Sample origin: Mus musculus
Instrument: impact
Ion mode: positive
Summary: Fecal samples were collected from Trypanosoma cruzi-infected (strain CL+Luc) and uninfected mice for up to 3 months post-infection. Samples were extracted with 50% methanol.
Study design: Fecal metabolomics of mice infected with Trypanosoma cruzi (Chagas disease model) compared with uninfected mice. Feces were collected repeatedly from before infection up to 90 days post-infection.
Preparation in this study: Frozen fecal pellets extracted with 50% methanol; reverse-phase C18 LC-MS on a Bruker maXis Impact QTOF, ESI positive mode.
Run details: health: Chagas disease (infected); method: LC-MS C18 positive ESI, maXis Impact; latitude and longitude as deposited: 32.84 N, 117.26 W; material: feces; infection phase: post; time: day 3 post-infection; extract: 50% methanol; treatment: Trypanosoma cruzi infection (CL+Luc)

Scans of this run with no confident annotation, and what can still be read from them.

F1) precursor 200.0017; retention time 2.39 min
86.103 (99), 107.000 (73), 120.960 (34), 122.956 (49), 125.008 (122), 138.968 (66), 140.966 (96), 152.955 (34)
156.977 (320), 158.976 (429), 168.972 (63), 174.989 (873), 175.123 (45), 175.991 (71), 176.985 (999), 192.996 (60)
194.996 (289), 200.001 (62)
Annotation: Reads as inorganic or metal-containing ion. Estimated probability 0.80.

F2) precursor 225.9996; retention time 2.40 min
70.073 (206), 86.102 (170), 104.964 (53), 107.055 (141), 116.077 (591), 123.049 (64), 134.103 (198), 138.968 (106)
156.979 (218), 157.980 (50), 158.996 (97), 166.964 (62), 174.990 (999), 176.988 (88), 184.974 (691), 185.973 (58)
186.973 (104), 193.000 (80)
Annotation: Reads as inorganic or metal-containing ion. This scan alone may not settle the call. Estimated probability 0.68.

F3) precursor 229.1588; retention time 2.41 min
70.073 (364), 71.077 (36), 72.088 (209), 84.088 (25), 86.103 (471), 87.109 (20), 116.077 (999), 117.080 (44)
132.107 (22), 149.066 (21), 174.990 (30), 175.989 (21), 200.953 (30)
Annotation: Tentative composition C16H21O+. Possibly formed in the source. Some main peaks are unassigned, so the spectrum may be mixed.

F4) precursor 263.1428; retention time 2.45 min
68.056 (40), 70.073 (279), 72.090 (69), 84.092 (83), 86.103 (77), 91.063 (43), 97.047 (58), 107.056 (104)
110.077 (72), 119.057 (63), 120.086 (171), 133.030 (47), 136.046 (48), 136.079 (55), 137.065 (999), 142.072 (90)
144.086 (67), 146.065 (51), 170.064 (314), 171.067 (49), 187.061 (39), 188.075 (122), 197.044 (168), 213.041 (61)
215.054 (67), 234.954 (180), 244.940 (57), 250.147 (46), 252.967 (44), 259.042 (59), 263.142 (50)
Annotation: Formula candidates: C11H23N2O3S+ (40% of fragment height). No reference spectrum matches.

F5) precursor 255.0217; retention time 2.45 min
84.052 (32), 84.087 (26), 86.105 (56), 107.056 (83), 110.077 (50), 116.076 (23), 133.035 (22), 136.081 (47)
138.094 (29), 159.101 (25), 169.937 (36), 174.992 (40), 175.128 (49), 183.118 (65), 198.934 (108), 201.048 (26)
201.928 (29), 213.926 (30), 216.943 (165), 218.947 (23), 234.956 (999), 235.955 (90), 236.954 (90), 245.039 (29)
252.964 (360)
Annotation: Reads as inorganic or metal-containing ion. Estimated probability 0.80.

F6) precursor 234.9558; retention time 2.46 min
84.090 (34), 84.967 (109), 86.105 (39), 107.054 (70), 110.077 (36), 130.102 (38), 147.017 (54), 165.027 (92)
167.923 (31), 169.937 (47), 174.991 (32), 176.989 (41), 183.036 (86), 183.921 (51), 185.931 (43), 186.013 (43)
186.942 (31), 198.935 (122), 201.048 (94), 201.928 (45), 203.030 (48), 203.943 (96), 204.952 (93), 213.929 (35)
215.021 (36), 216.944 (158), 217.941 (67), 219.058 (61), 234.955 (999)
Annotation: Reads as inorganic or metal-containing ion. This scan alone may not settle the call. Estimated probability 0.77.

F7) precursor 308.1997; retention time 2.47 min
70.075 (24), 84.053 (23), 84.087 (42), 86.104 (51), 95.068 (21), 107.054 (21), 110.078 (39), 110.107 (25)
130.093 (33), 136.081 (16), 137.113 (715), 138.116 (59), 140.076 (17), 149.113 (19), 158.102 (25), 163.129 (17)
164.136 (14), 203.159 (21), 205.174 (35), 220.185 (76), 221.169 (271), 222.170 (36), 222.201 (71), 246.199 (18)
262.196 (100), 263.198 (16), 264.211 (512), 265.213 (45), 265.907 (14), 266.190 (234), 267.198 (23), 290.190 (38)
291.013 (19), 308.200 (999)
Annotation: Tentative composition C16H26N3O3+. This scan alone may not settle the call.

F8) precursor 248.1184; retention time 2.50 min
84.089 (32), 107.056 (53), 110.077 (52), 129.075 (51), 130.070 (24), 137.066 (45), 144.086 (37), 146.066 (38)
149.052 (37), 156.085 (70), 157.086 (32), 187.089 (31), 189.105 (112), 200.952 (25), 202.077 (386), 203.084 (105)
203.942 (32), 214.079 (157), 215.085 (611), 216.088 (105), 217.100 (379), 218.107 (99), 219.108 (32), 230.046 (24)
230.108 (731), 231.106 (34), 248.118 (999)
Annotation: Losses from the precursor: H2O to 230.108, CH2O to 218.107, C2H6O to 202.077. No formula scored well. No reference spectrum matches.

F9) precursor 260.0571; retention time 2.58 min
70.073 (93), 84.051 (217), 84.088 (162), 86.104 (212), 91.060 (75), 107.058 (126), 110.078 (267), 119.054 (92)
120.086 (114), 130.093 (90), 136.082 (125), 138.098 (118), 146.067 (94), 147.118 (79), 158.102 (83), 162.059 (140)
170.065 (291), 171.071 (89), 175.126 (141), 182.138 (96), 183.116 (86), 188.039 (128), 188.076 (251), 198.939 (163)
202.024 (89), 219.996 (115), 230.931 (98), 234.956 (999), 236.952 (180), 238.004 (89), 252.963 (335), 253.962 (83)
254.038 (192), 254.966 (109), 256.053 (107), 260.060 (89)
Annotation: Likely iron adduct ion: FeC7H19NO4Na+. Estimated probability 0.63.

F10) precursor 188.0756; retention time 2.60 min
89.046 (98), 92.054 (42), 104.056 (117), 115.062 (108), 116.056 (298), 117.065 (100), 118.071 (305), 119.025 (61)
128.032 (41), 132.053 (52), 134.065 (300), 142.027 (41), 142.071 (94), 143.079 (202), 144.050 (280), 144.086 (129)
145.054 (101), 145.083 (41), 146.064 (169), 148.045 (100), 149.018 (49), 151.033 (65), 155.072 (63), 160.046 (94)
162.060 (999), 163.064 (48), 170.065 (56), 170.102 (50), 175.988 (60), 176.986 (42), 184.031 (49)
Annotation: Losses from the precursor: C2H2O to 146.064, CO2 to 144.086. No formula scored well. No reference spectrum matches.

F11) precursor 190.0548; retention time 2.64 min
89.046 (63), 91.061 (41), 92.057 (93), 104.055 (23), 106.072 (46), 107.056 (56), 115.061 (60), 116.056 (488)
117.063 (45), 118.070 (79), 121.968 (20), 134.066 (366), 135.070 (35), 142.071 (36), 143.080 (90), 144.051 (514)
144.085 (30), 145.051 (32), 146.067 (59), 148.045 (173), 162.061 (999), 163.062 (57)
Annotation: Reads as metal adduct ion. Estimated probability 0.68.

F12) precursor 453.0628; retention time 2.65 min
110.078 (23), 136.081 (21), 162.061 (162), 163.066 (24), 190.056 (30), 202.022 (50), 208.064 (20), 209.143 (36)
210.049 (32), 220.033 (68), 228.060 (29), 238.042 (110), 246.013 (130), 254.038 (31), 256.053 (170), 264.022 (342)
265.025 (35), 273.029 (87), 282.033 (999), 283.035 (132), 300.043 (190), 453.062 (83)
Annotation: Formula candidates: C18H17N2O10S+ (94% of fragment height). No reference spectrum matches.

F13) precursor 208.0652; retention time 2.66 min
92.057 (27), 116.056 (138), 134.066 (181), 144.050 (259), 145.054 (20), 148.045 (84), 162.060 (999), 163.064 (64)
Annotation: Tentative composition C7H14NO4S+. This scan alone may not settle the call. Estimated probability 0.70.
Fragment ions: 148.045: C5H10NO2S+ (loss of C2H4O2); 162.060: C6H12NO2S+ (loss of CH2O2)

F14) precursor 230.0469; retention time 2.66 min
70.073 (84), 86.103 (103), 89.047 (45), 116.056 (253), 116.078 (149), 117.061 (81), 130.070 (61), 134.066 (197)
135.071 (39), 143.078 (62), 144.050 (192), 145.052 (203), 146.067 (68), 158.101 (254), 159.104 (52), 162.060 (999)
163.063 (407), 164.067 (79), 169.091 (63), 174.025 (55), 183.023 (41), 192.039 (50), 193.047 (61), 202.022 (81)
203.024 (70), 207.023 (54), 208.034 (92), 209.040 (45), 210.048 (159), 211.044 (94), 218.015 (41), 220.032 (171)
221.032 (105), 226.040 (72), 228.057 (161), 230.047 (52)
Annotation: Tentative composition C7H13NNaO4S+. This ion alone may not settle the call. Some main peaks are unassigned, so the spectrum may be mixed.

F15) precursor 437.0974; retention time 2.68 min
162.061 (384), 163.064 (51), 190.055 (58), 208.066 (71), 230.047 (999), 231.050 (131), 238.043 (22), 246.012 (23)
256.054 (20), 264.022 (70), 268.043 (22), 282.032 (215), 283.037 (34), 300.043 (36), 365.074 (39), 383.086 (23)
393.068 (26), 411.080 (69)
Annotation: Tentative composition C20H18N2NaO8+. Estimated probability 0.87.
Fragment ions: 230.047: C12H8NO4+; 411.080: C18H16N2NaO8+ (loss of C2H2)

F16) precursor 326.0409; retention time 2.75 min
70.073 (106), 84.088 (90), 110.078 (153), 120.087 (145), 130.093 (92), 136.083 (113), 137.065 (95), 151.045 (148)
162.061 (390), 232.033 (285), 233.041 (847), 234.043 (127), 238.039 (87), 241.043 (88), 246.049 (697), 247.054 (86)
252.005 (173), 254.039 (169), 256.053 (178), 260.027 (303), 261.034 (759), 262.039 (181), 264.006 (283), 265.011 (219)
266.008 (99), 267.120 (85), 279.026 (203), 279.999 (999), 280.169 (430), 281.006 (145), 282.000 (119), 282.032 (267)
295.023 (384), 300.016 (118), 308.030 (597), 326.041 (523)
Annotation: Ion formula C11H12N5O3S2+; adduct and structure open.
